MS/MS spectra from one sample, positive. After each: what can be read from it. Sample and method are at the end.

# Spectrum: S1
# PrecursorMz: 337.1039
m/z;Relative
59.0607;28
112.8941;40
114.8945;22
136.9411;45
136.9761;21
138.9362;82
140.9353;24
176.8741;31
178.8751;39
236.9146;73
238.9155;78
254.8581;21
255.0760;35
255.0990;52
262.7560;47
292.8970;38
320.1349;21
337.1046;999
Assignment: Ion formula probably C18H18NaO5+. This ion alone may not settle the call. Eluted at 28 s.

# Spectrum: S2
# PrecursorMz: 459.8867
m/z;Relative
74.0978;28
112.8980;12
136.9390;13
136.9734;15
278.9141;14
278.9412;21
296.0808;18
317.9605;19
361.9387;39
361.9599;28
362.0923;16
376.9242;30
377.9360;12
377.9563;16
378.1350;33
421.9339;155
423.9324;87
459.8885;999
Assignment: Reads as inorganic or metal-containing ion. Confidence 0.65. Eluted at 28 s.

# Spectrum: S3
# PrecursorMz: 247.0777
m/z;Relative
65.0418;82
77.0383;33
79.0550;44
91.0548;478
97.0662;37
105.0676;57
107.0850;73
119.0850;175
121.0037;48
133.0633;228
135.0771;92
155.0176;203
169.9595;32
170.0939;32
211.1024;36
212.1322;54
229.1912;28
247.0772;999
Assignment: Ion formula probably C14H15O2S+. Eluted at 37 s.

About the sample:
Run details: method: reversed-phase LC-MS QTOF positive mode; run type: pooled QC
Dataset: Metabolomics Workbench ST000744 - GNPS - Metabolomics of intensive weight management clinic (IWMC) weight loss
